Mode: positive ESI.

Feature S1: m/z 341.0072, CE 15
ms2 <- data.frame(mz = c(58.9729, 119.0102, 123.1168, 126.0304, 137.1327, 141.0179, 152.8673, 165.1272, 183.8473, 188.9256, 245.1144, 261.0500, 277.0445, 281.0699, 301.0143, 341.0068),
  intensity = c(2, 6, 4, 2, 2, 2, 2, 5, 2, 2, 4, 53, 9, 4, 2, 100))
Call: Losses from the precursor: SO3 to 261.0500. Fragments with one fitting formula: 123.1168 C9H15+. Formula: undetermined. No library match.

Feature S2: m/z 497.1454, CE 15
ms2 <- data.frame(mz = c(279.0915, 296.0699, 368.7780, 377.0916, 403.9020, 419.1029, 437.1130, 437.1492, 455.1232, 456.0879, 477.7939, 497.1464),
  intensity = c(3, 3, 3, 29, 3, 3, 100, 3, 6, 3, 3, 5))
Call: Formula: undetermined. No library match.

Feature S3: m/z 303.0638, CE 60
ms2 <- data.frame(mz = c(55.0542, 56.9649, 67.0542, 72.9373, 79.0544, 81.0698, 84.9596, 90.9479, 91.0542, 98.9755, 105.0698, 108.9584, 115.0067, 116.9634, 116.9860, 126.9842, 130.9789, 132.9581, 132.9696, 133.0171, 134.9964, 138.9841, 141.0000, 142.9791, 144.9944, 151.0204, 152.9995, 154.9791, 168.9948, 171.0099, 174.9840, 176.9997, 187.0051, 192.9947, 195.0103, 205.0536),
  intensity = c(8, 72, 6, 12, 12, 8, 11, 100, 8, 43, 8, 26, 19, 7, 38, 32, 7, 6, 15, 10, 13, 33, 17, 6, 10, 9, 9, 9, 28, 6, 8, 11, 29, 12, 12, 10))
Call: Fragments with one fitting formula: 105.0698 C8H9+, 91.0542 C7H7+, 81.0698 C6H9+, 79.0544 C6H7+, 67.0542 C5H7+, 55.0542 C4H7+. Formula: undetermined. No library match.

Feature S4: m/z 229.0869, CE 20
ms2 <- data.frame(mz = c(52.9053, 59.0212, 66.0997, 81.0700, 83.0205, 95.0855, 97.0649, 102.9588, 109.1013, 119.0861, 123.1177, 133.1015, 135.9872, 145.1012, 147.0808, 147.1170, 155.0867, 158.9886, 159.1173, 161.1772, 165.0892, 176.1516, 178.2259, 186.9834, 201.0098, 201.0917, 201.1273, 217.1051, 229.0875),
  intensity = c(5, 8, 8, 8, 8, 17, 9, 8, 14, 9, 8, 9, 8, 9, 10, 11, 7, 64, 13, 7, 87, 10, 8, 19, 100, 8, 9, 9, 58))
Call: Fragments with one fitting formula: 119.0861 C9H11+, 97.0649 C6H9O+, 81.0700 C6H9+. Formula: undetermined. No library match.

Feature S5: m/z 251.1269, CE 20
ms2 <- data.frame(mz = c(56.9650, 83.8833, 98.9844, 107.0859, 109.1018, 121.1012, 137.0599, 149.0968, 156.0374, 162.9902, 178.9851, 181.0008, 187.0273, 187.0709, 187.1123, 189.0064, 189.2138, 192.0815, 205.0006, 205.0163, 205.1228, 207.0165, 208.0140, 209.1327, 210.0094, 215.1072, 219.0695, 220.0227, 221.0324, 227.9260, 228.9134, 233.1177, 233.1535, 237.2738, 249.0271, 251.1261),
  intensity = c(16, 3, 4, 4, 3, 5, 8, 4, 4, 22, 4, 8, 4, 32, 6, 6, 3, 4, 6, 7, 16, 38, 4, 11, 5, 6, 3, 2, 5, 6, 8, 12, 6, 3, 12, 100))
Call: Fragments with one fitting formula: 149.0968 C10H13O+, 137.0599 C8H9O2+, 121.1012 C9H13+, 109.1018 C8H13+, 107.0859 C8H11+. Formula: undetermined. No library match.

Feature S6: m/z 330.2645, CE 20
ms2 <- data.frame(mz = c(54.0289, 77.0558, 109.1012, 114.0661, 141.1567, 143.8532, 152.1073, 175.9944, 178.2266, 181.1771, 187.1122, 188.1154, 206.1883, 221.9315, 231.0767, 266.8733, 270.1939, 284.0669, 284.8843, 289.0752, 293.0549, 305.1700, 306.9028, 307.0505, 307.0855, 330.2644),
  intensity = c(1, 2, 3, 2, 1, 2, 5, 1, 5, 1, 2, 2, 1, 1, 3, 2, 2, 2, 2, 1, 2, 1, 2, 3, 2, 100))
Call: Tentative composition C18H36NO4+.

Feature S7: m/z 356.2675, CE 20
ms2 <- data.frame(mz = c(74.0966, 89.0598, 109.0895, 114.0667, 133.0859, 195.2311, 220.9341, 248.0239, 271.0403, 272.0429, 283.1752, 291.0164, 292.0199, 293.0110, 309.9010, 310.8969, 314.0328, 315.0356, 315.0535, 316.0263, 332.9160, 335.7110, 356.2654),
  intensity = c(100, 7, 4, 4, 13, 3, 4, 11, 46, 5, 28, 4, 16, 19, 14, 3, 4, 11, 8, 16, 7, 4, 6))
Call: Fragments with one fitting formula: 133.0859 C6H13O3+, 89.0598 C4H9O2+, 74.0966 C4H12N+. Formula: undetermined. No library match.

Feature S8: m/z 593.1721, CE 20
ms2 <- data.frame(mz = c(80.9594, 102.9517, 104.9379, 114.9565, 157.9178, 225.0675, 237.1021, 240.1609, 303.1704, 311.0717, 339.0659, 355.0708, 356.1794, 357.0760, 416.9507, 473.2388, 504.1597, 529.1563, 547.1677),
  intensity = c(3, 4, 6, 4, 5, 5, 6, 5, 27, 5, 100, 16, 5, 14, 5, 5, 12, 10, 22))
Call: Losses from the precursor: CH2O2 to 547.1677, CH2O2 + H2O to 529.1563. Formula: undetermined. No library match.

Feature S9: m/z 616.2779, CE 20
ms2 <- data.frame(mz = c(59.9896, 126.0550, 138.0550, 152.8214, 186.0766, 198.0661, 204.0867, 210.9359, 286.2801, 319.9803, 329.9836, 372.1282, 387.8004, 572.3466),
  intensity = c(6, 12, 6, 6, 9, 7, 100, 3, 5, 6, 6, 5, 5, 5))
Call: Fragments with one fitting formula: 138.0550 C7H8NO2+, 126.0550 C6H8NO2+. Formula: undetermined. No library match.

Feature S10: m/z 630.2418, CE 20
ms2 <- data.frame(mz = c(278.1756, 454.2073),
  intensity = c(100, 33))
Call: Ion C28H40NO15+, likely [M+H]+ of C28H39NO15; structure open. This scan alone may not settle the call. Estimated probability 0.90.
Peaks: 278.1756 C16H24NO3+; 454.2073 C22H32NO9+

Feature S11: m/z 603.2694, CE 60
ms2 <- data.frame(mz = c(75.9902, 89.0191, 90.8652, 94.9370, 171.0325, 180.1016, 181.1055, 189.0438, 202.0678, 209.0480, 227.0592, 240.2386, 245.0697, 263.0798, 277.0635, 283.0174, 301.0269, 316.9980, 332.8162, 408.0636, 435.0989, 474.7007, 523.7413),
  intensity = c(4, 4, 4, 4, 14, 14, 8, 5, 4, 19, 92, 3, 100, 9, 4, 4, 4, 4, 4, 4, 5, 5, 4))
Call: Formula: undetermined. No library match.

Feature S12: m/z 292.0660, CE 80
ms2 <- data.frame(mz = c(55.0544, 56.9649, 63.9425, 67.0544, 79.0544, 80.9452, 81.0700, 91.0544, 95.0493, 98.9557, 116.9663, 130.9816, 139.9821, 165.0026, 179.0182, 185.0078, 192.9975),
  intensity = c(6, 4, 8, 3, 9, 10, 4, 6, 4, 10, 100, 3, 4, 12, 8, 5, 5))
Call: Fragments with one fitting formula: 91.0544 C7H7+, 79.0544 C6H7+, 55.0544 C4H7+. Formula: undetermined. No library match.

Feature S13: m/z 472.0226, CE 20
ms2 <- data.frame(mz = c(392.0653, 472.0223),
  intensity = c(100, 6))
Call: Ion C16H14F3N3NaO5S2+, likely [M+Na]+ of C16H14F3N3O5S2; structure open. This scan alone may not settle the call. Estimated probability 0.80.
Ranked candidates for C16H14F3N3O5S2 [M+Na]+: Cc1c(OCC(F)(F)F)ccnc1CSc1nc2c(OS(=O)(=O)O)cccc2[nH]1: 35%; Cc1c(OCC(F)(F)F)ccnc1CSc1nc2ccc(OS(=O)(=O)O)cc2[nH]1: 12%; other: 53%
Peaks: 392.0653 C16H14F3N3NaO2S+ loss of SO3; 472.0223 C16H14F3N3NaO5S2+ precursor

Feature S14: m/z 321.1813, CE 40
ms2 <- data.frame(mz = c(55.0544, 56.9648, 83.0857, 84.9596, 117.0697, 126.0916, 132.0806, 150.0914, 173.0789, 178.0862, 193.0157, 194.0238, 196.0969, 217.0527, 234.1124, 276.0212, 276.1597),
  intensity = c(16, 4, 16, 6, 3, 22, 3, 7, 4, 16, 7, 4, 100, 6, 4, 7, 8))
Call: Tentative composition C17H25N2O4+. Estimated probability 0.67.
Ranked candidates for C17H24N2O4 [M+H]+: N,1-dicyclohexyl-2,4,5-trioxopyrrolidine-3-carboxamide, O=C(NC1CCCCC1)C1C(=O)C(=O)N(C2CCCCC2)C1=O: 10%; other: 90%
Peaks: 55.0544 C4H7+; 83.0857 C6H11+; 126.0916 C7H12NO+; 150.0914 C9H12NO+; 178.0862 C10H12NO2+; 196.0969 C10H14NO3+; 276.1597 C16H22NO3+ loss of CH3NO

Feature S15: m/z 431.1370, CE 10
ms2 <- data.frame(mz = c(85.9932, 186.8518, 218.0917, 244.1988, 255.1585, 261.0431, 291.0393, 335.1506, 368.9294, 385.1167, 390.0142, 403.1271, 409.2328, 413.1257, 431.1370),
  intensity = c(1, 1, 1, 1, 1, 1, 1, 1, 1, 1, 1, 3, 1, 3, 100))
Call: Reads as iron adduct ion (FeC16H29N3O7+). This scan alone may not settle the call. Estimated probability 0.73.

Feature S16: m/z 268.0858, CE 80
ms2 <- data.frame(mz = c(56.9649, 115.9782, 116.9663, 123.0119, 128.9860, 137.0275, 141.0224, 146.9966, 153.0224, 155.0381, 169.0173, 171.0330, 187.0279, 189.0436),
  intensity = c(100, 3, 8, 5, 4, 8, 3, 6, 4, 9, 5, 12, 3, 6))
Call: Reads as calcium adduct ion (CaC11H18NO4+). Estimated probability 0.82.

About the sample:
Study organism: Homo sapiens
Data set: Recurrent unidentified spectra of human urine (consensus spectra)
